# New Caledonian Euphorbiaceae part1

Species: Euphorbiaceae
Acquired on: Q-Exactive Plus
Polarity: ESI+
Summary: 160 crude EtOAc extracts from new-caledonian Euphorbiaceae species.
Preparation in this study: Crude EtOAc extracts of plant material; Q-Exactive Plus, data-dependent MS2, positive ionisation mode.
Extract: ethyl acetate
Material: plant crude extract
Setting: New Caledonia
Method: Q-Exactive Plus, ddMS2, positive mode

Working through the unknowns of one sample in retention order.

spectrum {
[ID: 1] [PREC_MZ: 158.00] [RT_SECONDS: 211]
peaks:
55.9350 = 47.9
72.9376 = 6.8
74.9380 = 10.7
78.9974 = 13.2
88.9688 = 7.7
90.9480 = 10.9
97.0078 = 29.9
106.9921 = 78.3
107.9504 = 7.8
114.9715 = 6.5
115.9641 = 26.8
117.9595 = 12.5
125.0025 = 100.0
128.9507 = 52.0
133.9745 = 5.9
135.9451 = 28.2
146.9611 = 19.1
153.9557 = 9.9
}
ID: Reads as inorganic or metal-containing ion.

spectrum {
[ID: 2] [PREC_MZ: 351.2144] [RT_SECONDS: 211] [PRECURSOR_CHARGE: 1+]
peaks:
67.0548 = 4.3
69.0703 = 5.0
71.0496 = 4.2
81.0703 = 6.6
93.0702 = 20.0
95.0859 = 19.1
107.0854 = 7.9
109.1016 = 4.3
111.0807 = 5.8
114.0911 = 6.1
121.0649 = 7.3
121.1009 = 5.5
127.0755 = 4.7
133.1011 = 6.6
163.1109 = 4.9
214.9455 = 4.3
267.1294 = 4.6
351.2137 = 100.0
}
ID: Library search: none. No confident formula. Fragments with one fitting formula: 111.0807 C7H11O+, 109.1016 C8H13+, 107.0854 C8H11+, 95.0859 C7H11+, 93.0702 C7H9+, 81.0703 C6H9+, 71.0496 C4H7O+, 69.0703 C5H9+, 67.0548 C5H7+.

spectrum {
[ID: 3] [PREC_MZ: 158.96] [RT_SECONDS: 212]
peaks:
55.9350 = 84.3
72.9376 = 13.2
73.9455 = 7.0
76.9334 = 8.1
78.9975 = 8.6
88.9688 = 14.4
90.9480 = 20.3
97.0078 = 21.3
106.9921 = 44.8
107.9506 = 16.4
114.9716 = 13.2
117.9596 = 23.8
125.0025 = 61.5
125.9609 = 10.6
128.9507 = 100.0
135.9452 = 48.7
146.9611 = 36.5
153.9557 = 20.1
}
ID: Reads as inorganic or metal-containing ion.

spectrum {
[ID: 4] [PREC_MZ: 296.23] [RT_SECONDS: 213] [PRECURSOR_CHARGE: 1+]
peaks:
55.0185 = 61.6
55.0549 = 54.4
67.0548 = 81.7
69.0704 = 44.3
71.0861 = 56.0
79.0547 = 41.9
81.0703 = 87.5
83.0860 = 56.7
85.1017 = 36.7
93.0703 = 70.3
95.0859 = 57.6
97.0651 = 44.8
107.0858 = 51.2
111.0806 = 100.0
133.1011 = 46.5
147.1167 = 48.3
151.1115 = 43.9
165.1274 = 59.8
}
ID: Tentatively the lipid FA 18:3;O (C18H30O3, [M+H]+). What was isolated is the M+1 isotope of that ion.

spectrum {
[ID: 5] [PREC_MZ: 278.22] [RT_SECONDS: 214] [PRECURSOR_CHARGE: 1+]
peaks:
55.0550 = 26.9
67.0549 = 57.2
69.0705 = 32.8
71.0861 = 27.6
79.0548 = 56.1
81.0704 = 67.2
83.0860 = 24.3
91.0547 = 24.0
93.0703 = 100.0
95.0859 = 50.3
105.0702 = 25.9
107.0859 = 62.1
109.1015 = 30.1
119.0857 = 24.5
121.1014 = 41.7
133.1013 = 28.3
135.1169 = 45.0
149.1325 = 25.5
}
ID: Ion formula probably C18H29O2+. What was isolated is the M+1 isotope of that ion.

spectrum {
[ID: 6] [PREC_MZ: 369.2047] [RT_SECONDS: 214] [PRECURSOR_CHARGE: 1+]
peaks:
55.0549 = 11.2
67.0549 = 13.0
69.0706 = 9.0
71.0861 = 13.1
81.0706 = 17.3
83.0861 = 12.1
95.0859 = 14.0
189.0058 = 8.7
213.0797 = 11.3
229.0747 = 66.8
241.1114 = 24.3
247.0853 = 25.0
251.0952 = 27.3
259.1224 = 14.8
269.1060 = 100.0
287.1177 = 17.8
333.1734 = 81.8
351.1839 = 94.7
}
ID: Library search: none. No confident formula. Fragments with one fitting formula: 95.0859 C7H11+, 83.0861 C6H11+, 81.0706 C6H9+, 71.0861 C5H11+, 69.0706 C5H9+, 67.0549 C5H7+, 55.0549 C4H7+.

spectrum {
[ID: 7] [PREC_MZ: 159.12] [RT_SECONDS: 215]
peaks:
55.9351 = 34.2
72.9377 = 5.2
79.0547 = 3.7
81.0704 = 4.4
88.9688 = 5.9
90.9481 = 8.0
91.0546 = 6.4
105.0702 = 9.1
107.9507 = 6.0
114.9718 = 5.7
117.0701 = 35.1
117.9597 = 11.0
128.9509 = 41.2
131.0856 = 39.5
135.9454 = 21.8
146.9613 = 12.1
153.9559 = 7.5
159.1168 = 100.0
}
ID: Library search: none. No confident formula.

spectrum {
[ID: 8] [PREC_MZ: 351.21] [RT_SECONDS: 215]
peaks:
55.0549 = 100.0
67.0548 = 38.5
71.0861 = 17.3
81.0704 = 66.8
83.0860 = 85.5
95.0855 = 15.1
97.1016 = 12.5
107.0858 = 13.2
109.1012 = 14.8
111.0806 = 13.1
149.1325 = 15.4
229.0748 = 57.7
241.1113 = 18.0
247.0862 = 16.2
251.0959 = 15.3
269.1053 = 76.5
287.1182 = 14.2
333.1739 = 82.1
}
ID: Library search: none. No confident formula. Fragments with one fitting formula: 149.1325 C11H17+, 109.1012 C8H13+, 107.0858 C8H11+, 97.1016 C7H13+, 95.0855 C7H11+, 83.0860 C6H11+, 81.0704 C6H9+, 71.0861 C5H11+, 67.0548 C5H7+, 55.0549 C4H7+.

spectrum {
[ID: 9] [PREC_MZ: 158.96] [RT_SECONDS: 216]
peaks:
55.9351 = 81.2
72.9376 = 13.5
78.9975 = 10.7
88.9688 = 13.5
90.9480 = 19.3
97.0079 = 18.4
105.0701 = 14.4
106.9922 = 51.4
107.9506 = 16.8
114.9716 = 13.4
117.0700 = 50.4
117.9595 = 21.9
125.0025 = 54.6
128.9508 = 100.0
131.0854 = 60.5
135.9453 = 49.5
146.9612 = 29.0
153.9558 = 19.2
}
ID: Reads as inorganic or metal-containing ion.

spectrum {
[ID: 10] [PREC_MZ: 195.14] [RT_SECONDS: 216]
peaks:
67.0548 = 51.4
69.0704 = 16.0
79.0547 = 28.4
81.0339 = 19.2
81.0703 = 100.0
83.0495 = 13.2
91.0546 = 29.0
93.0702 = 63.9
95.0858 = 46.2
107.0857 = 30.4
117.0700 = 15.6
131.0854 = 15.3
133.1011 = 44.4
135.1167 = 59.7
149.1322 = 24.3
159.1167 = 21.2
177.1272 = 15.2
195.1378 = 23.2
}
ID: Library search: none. No confident formula. Fragments with one fitting formula: 107.0857 C8H11+, 95.0858 C7H11+, 93.0702 C7H9+, 91.0546 C7H7+, 83.0495 C5H7O+, 81.0703 C6H9+, 81.0339 C5H5O+, 79.0547 C6H7+, 69.0704 C5H9+, 67.0548 C5H7+.

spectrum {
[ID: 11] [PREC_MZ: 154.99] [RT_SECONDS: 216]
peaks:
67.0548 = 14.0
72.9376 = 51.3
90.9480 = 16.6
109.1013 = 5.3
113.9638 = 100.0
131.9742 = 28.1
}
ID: Reads as inorganic or metal-containing ion.

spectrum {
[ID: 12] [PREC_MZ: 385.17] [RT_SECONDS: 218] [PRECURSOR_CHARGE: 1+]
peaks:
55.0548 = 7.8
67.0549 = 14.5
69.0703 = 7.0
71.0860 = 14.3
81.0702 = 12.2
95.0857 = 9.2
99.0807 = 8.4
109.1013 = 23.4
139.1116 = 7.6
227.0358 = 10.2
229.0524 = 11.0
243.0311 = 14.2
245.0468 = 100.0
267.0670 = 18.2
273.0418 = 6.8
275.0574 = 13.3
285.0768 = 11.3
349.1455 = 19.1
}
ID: Likely iron adduct ion: FeC18H33O5+.

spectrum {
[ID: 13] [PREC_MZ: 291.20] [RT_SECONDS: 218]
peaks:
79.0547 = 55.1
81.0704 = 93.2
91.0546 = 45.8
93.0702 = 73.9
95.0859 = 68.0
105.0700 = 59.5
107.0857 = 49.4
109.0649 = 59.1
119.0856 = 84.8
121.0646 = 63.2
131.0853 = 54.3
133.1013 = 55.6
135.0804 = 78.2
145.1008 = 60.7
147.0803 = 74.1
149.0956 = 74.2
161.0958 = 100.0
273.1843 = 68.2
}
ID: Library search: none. No confident formula. Fragments with one fitting formula: 91.0546 C7H7+, 81.0704 C6H9+, 79.0547 C6H7+.

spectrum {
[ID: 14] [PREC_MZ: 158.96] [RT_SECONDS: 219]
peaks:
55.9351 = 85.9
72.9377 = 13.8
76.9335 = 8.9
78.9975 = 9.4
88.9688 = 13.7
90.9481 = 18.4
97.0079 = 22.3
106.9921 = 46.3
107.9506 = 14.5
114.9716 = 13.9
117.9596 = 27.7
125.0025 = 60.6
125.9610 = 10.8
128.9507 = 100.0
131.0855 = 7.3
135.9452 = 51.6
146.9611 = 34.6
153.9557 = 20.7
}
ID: Reads as inorganic or metal-containing ion.

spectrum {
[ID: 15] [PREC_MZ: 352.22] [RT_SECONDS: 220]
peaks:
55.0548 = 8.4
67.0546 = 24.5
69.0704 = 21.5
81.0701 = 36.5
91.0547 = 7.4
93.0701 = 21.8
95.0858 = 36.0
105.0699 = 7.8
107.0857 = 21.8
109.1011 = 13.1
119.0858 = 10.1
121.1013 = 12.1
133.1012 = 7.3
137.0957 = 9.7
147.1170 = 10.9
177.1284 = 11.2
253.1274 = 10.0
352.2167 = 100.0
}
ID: Ion formula probably C20H31O5+. What was isolated is the M+1 isotope of that ion.
